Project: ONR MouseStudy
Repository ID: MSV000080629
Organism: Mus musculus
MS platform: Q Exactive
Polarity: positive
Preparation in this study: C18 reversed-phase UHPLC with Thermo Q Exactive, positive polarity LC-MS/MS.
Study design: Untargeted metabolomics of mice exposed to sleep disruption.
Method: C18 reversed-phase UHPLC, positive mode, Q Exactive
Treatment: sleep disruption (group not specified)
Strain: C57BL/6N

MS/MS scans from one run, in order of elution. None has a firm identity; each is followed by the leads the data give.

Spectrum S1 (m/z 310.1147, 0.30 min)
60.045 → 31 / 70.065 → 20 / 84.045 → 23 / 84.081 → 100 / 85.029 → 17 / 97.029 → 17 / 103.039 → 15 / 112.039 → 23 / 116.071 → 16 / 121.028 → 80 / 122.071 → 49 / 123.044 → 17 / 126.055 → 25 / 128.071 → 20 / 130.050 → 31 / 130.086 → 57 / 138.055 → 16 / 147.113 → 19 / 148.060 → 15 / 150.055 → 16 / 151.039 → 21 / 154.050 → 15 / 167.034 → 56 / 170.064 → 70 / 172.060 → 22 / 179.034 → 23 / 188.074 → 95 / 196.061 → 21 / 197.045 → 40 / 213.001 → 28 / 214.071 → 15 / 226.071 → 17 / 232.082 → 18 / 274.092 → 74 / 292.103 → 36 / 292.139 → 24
[M+H]+ of C11H19NO9; a weak lead is N-acetylneuraminate, CC(=O)NC1C(O)CC(O)(C(=O)O)OC1C(O)C(O)CO or something close to it. Confidence 0.52.
Assigned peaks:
  60.045 = C2H6NO+
  70.065 = C4H8N+
  84.045 = C4H6NO+
  84.081 = C5H10N+
  85.029 = C4H5O2+
  97.029 = C5H5O2+
  103.039 = C4H7O3+
  112.039 = C5H6NO2+
  116.071 = C5H10NO2+
  121.028 = C7H5O2+
  123.044 = C7H7O2+
  126.055 = C6H8NO2+
  128.071 = C6H10NO2+
  130.050 = C5H8NO3+
  130.086 = C6H12NO2+
  138.055 = C7H8NO2+
  148.060 = C5H10NO4+
  150.055 = C8H8NO2+
  151.039 = C8H7O3+
  154.050 = C7H8NO3+
  167.034 = C8H7O4+
  172.060 = C7H10NO4+
  179.034 = C9H7O4+
  196.061 = C9H10NO4+
  197.045 = C9H9O5+
  214.071 = C9H12NO5+
  226.071 = C10H12NO5+
  232.082 = C9H14NO6+
  274.092 = C11H16NO7+
  292.103 = C11H18NO8+
Ranked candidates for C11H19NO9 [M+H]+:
  N-acetylneuraminate, CC(=O)NC1C(O)CC(O)(C(=O)O)OC1C(O)C(O)CO 0.11
  Aceneuramic acid, CC(=O)NC(C(O)CC(=O)C(=O)O)C(O)C(O)C(O)CO 0.09
  CC(=O)NC1C(C(=O)O)OC(C(O)C(O)CO)C(O)C1O 0.03
  something else 0.77

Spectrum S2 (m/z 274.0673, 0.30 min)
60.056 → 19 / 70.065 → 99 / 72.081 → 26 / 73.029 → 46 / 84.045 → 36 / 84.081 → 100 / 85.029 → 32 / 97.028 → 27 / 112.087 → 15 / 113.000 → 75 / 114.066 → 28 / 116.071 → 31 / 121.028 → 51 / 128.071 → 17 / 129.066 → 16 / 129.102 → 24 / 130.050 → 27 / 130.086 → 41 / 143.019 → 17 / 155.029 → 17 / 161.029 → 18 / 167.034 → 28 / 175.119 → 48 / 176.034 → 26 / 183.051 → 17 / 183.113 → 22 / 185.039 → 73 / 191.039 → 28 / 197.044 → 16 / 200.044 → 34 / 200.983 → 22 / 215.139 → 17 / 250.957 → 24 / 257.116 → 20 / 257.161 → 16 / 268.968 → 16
Fragments with one fitting formula: 130.050 C5H8NO3+, 129.066 C5H9N2O2+, 116.071 C5H10NO2+, 85.029 C4H5O2+, 84.081 C5H10N+, 84.045 C4H6NO+, 73.029 C3H5O2+, 72.081 C4H10N+, 70.065 C4H8N+. No confident formula. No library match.

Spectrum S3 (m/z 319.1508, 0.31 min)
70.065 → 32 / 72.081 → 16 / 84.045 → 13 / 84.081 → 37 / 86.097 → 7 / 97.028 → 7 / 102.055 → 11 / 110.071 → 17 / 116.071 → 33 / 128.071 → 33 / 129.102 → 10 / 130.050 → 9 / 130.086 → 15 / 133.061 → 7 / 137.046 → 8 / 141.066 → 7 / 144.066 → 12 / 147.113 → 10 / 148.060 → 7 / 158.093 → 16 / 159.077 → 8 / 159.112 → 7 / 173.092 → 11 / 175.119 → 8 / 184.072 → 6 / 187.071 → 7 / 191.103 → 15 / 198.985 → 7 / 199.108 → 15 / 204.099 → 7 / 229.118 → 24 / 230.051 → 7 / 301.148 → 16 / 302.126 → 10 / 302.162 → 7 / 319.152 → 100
Tentative composition C13H23N2O7+. The call may need more than this one scan. Confidence 0.61.
Assigned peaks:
  70.065 = C4H8N+
  72.081 = C4H10N+
  84.045 = C4H6NO+
  84.081 = C5H10N+
  86.097 = C5H12N+
  97.028 = C5H5O2+
  102.055 = C4H8NO2+
  116.071 = C5H10NO2+
  128.071 = C6H10NO2+
  129.102 = C6H13N2O+
  130.050 = C5H8NO3+
  130.086 = C6H12NO2+
  133.061 = C4H9N2O3+
  141.066 = C6H9N2O2+
  144.066 = C6H10NO3+
  147.113 = C6H15N2O2+
  148.060 = C5H10NO4+
  159.077 = C6H11N2O3+
  159.112 = C7H15N2O2+
  173.092 = C7H13N2O3+
  184.072 = C9H12O4+•
  187.071 = C7H11N2O4+
  191.103 = C7H15N2O4+
  199.108 = C9H15N2O3+
  229.118 = C10H17N2O4+
  319.152 = C13H23N2O7+ (precursor)

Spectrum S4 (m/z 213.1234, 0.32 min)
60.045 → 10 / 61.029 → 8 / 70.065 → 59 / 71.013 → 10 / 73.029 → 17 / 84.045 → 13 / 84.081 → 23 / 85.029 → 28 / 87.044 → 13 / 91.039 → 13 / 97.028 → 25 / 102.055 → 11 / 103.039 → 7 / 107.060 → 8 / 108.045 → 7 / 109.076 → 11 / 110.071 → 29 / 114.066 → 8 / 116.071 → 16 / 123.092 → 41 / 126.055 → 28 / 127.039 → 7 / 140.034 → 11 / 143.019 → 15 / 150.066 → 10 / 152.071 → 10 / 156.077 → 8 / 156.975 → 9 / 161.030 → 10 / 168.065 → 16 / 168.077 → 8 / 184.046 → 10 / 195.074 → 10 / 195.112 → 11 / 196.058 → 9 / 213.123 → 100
Neutral losses: H2O to 195.112, C2H7N to 168.065, C5H7NO3 to 84.081. Fragments with one fitting formula: 156.077 C6H10N3O2+, 140.034 C6H6NO3+, 123.092 C7H11N2+, 116.071 C5H10NO2+, 109.076 C6H9N2+, 108.045 C6H6NO+, 107.060 C6H7N2+, 103.039 C4H7O3+, 102.055 C4H8NO2+, 91.039 C3H7O3+, 87.044 C4H7O2+, 85.029 C4H5O2+, 84.081 C5H10N+, 84.045 C4H6NO+, 73.029 C3H5O2+, 71.013 C3H3O2+, 70.065 C4H8N+, 61.029 C2H5O2+, 60.045 C2H6NO+. No confident formula. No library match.

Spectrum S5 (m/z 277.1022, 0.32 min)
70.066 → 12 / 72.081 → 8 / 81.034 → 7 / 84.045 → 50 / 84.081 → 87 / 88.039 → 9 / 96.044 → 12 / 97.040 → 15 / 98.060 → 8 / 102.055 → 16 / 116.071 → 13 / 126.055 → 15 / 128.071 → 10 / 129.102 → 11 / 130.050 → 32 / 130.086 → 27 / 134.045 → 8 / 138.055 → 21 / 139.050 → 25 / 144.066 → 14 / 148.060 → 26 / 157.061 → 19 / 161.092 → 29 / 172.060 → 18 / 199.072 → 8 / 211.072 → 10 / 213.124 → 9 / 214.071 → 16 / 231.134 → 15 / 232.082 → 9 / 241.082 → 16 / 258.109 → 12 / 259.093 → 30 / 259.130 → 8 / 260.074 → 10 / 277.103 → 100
[M+H]+ of C10H16N2O7; a weak lead is .gamma.-Glutamyl-L-glutamic Acid, NC(CCC(=O)NC(CCC(=O)O)C(=O)O)C(=O)O or something close to it. Class: Carboxylic acids and derivatives. Confidence 0.67.
Assigned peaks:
  70.066 = C4H8N+
  72.081 = C4H10N+
  81.034 = C5H5O+
  84.045 = C4H6NO+
  84.081 = C5H10N+
  88.039 = C3H6NO2+
  96.044 = C5H6NO+
  97.040 = C4H5N2O+
  98.060 = C5H8NO+
  102.055 = C4H8NO2+
  116.071 = C5H10NO2+
  126.055 = C6H8NO2+
  128.071 = C6H10NO2+
  129.102 = C6H13N2O+
  130.050 = C5H8NO3+
  130.086 = C6H12NO2+
  134.045 = C4H8NO4+
  138.055 = C7H8NO2+
  139.050 = C6H7N2O2+
  144.066 = C6H10NO3+
  148.060 = C5H10NO4+
  157.061 = C6H9N2O3+
  161.092 = C6H13N2O3+
  172.060 = C7H10NO4+
  199.072 = C8H11N2O4+
  211.072 = C9H11N2O4+
  214.071 = C9H12NO5+
  232.082 = C9H14NO6+
  241.082 = C10H13N2O5+
  259.093 = C10H15N2O6+
  277.103 = C10H17N2O7+ (precursor)
Ranked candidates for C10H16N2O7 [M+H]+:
  .gamma.-Glutamyl-L-glutamic Acid, NC(CCC(=O)NC(CCC(=O)O)C(=O)O)C(=O)O 0.35
  Glu-glu, NC(CCC(=O)O)C(=O)NC(CCC(=O)O)C(=O)O 0.06
  2-[(4-amino-1-carboxy-4-oxobutyl)amino]pentanedioic acid, NC(=O)CCC(NC(CCC(=O)O)C(=O)O)C(=O)O 0.04
  something else 0.55

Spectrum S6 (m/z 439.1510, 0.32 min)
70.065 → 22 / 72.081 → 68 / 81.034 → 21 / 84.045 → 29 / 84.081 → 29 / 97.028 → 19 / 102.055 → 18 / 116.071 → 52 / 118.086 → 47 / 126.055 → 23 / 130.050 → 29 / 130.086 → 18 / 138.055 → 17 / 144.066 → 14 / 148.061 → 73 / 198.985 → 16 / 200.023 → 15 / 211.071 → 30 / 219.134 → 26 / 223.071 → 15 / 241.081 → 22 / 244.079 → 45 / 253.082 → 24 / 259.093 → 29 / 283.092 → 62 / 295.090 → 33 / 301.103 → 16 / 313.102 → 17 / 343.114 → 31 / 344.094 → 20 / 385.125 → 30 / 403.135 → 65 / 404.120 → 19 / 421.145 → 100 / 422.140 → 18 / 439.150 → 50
Fragments with one fitting formula: 144.066 C6H10NO3+, 130.050 C5H8NO3+, 126.055 C6H8NO2+, 118.086 C5H12NO2+, 116.071 C5H10NO2+, 102.055 C4H8NO2+, 84.081 C5H10N+, 84.045 C4H6NO+, 81.034 C5H5O+, 72.081 C4H10N+, 70.065 C4H8N+. No confident formula. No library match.

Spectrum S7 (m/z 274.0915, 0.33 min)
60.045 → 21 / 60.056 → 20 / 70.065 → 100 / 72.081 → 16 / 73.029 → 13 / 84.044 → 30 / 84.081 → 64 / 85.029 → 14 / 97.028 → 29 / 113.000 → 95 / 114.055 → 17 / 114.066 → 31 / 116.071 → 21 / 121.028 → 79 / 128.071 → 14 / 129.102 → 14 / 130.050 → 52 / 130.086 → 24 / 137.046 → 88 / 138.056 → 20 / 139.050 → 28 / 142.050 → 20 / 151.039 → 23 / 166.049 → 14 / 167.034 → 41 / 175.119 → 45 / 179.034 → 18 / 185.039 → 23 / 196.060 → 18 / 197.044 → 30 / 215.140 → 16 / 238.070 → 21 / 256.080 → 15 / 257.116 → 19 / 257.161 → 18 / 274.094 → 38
Tentative composition C9H17NNaO7+. Another ion of the same compound would help confirm this. Confidence 0.58.
Assigned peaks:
  60.045 = C2H6NO+
  70.065 = C4H8N+
  72.081 = C4H10N+
  73.029 = C3H5O2+
  84.044 = C4H6NO+
  84.081 = C5H10N+
  85.029 = C4H5O2+
  97.028 = C5H5O2+
  114.055 = C5H8NO2+
  116.071 = C5H10NO2+
  121.028 = C7H5O2+
  128.071 = C6H10NO2+
  130.050 = C5H8NO3+
  130.086 = C6H12NO2+
  138.056 = C7H8NO2+
  142.050 = C6H8NO3+
  151.039 = C8H7O3+
  166.049 = C8H8NO3+
  167.034 = C8H7O4+
  179.034 = C9H7O4+
  196.060 = C9H10NO4+
  197.044 = C9H9O5+
  256.080 = C9H15NNaO6+

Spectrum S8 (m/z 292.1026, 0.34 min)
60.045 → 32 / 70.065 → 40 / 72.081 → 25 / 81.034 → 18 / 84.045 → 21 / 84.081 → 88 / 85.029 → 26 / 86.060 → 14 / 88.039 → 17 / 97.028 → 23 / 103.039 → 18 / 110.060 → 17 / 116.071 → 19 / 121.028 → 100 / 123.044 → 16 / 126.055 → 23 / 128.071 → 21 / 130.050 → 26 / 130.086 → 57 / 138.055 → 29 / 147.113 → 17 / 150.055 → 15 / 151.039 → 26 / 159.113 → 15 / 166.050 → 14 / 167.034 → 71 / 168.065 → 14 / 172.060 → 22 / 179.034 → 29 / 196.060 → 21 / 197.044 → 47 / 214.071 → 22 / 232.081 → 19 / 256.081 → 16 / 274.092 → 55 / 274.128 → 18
Tentative composition C11H18NO8+. This scan alone may not settle the call. Confidence 0.82.
Assigned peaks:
  60.045 = C2H6NO+
  70.065 = C4H8N+
  72.081 = C4H10N+
  81.034 = C5H5O+
  84.045 = C4H6NO+
  84.081 = C5H10N+
  85.029 = C4H5O2+
  86.060 = C4H8NO+
  88.039 = C3H6NO2+
  97.028 = C5H5O2+
  103.039 = C4H7O3+
  110.060 = C6H8NO+
  116.071 = C5H10NO2+
  121.028 = C7H5O2+
  123.044 = C7H7O2+
  126.055 = C6H8NO2+
  128.071 = C6H10NO2+
  130.050 = C5H8NO3+
  130.086 = C6H12NO2+
  138.055 = C7H8NO2+
  150.055 = C8H8NO2+
  151.039 = C8H7O3+
  166.050 = C8H8NO3+
  167.034 = C8H7O4+
  168.065 = C8H10NO3+
  172.060 = C7H10NO4+
  179.034 = C9H7O4+
  196.060 = C9H10NO4+
  197.044 = C9H9O5+
  214.071 = C9H12NO5+
  232.081 = C9H14NO6+
  256.081 = C11H14NO6+
  274.092 = C11H16NO7+

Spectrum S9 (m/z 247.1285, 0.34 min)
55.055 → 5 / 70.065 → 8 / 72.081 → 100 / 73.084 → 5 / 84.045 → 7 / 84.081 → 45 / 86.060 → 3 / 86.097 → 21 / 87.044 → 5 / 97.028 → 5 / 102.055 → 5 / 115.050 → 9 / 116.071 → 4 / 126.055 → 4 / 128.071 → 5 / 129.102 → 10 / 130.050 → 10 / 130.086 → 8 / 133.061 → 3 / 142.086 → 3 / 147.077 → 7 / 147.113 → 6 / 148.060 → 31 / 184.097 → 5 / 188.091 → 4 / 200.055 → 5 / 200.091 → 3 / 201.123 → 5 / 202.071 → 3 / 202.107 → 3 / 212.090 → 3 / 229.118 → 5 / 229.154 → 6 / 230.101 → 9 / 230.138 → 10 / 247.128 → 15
C10H19N2O5+; most likely C10H18N2O5 as [M+H]+. No structure assigned. This scan alone may not settle the call. Confidence 0.85.
Assigned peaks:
  55.055 = C4H7+
  70.065 = C4H8N+
  72.081 = C4H10N+
  84.045 = C4H6NO+
  84.081 = C5H10N+
  86.097 = C5H12N+
  87.044 = C4H7O2+
  97.028 = C5H5O2+
  102.055 = C4H8NO2+
  115.050 = C4H7N2O2+
  128.071 = C6H10NO2+
  129.102 = C6H13N2O+
  130.050 = C5H8NO3+
  130.086 = C6H12NO2+
  147.077 = C5H11N2O3+
  147.113 = C6H15N2O2+
  148.060 = C5H10NO4+
  184.097 = C9H14NO3+
  188.091 = C8H14NO4+
  201.123 = C9H17N2O3+
  229.118 = C10H17N2O4+
  230.101 = C10H16NO5+
  247.128 = C10H19N2O5+ (precursor)

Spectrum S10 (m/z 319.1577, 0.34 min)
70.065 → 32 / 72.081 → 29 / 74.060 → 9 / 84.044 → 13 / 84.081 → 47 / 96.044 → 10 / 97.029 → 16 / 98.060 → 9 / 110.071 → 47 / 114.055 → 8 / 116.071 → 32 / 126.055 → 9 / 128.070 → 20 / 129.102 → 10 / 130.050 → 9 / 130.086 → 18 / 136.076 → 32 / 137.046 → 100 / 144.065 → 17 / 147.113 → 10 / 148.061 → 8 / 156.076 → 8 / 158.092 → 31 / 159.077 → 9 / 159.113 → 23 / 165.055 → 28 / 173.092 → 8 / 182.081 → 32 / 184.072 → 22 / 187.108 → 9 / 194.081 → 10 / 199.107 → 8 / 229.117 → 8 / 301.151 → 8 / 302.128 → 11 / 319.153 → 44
Fragments with one fitting formula: 147.113 C6H15N2O2+, 129.102 C6H13N2O+, 116.071 C5H10NO2+, 114.055 C5H8NO2+, 84.081 C5H10N+, 84.044 C4H6NO+, 74.060 C3H8NO+, 72.081 C4H10N+, 70.065 C4H8N+. No confident formula. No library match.

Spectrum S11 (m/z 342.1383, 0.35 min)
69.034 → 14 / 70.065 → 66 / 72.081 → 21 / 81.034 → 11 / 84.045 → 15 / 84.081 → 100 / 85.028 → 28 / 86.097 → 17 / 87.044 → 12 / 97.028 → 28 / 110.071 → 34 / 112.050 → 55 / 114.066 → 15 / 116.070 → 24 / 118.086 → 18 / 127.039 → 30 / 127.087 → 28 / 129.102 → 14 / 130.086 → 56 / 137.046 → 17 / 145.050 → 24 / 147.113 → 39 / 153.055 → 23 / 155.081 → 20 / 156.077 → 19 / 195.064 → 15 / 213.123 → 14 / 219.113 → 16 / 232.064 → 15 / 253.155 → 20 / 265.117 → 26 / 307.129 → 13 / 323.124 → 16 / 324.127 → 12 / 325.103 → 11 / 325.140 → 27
C12H24NO10+; most likely C12H23NO10 as [M+H]+. No structure assigned. This scan alone may not settle the call. Confidence 0.70.
Assigned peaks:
  69.034 = C4H5O+
  70.065 = C4H8N+
  72.081 = C4H10N+
  81.034 = C5H5O+
  84.045 = C4H6NO+
  84.081 = C5H10N+
  85.028 = C4H5O2+
  86.097 = C5H12N+
  87.044 = C4H7O2+
  97.028 = C5H5O2+
  116.070 = C5H10NO2+
  118.086 = C5H12NO2+
  127.039 = C6H7O3+
  130.086 = C6H12NO2+
  145.050 = C6H9O4+
  153.055 = C8H9O3+
  195.064 = C10H11O4+
Ranked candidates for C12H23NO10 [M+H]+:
  Trehalosamine, NC1C(OC2OC(CO)C(O)C(O)C2O)OC(CO)C(O)C1O 0.06
  NC1C(O)C(CO)OC(OC2C(O)OC(CO)C(O)C2O)C1O 0.03
  NC1C(OC2(CO)OC(CO)C(O)C2O)OC(CO)C(O)C1O 0.03
  something else 0.88

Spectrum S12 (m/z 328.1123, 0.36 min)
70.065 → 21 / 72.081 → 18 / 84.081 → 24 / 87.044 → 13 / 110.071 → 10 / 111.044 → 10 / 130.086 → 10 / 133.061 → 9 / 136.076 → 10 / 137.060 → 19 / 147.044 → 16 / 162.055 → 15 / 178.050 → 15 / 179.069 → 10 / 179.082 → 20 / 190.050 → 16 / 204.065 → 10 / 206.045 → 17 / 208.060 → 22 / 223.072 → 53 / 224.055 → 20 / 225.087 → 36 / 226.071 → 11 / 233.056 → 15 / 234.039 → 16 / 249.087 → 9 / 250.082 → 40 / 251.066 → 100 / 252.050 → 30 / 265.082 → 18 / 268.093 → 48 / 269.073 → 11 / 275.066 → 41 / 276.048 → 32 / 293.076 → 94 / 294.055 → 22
Reads as metal adduct ion. Confidence 0.56.

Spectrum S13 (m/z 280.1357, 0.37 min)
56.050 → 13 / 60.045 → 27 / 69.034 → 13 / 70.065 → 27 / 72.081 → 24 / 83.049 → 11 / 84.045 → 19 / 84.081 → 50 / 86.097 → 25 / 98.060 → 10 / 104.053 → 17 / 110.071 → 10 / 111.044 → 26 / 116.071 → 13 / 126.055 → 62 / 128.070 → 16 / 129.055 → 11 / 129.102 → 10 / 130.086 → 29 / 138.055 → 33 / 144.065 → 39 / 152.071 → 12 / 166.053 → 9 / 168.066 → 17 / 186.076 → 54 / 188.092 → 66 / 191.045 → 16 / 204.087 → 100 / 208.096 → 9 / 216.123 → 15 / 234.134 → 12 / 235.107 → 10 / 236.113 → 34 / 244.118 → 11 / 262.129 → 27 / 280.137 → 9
Fragments with one fitting formula: 116.071 C5H10NO2+, 86.097 C5H12N+, 84.081 C5H10N+, 84.045 C4H6NO+, 83.049 C5H7O+, 72.081 C4H10N+, 70.065 C4H8N+, 69.034 C4H5O+, 60.045 C2H6NO+, 56.050 C3H6N+. No confident formula. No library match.

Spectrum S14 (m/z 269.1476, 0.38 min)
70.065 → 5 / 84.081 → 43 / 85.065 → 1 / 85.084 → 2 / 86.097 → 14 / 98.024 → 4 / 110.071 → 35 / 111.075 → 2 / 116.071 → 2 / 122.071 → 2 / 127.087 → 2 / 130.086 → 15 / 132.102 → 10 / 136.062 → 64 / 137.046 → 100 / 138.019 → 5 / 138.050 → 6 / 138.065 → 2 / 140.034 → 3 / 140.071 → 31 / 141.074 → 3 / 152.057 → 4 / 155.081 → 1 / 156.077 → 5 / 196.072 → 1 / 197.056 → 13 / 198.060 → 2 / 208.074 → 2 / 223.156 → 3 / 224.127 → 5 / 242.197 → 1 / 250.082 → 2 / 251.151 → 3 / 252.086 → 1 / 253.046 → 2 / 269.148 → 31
Fragments with one fitting formula: 86.097 C5H12N+, 84.081 C5H10N+. No confident formula. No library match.

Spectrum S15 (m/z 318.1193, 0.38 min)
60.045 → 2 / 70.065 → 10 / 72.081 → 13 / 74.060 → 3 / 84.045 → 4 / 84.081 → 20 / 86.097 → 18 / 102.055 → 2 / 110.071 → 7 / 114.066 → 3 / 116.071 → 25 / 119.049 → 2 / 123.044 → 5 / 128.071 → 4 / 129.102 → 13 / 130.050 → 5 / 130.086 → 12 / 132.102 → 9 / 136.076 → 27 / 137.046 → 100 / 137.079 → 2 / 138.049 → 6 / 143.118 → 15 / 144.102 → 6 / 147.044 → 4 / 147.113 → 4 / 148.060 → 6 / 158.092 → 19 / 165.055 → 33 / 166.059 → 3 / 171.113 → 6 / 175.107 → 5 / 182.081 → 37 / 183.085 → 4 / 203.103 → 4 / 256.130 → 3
Fragments with one fitting formula: 116.071 C5H10NO2+, 86.097 C5H12N+, 84.081 C5H10N+, 72.081 C4H10N+, 70.065 C4H8N+. No confident formula. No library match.

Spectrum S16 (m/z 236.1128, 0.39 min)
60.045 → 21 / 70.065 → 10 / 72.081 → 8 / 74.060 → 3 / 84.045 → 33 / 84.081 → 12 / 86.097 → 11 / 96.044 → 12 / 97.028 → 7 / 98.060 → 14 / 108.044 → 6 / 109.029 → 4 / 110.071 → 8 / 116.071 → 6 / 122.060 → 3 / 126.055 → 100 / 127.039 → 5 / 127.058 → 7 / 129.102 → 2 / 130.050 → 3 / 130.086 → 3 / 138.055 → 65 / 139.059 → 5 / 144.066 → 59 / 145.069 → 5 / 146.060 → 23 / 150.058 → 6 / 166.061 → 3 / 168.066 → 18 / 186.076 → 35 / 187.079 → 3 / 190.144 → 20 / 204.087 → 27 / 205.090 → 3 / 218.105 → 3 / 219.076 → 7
[M+H]+ of C9H17NO6; probably Methyl 2-acetamido-2-deoxy-glucopyranoside, COC1OC(CO)C(O)C(O)C1NC(C)=O or a near isomer. Class: Organooxygen compounds. Confidence 0.82.
Assigned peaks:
  60.045 = C2H6NO+
  70.065 = C4H8N+
  72.081 = C4H10N+
  84.045 = C4H6NO+
  84.081 = C5H10N+
  86.097 = C5H12N+
  96.044 = C5H6NO+
  97.028 = C5H5O2+
  98.060 = C5H8NO+
  108.044 = C6H6NO+
  116.071 = C5H10NO2+
  126.055 = C6H8NO2+
  127.039 = C6H7O3+
  138.055 = C7H8NO2+
  144.066 = C6H10NO3+
  146.060 = C9H8NO+
  168.066 = C8H10NO3+
  186.076 = C8H12NO4+
  204.087 = C8H14NO5+
Ranked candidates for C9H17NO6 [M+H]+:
  Methyl 2-acetamido-2-deoxy-glucopyranoside, COC1OC(CO)C(O)C(O)C1NC(C)=O 0.29
  COC1OC(CO)C(O)C(NC(C)=O)C1O 0.04
  COC1OC(C(O)CO)C(O)C1NC(C)=O 0.03
  something else 0.64
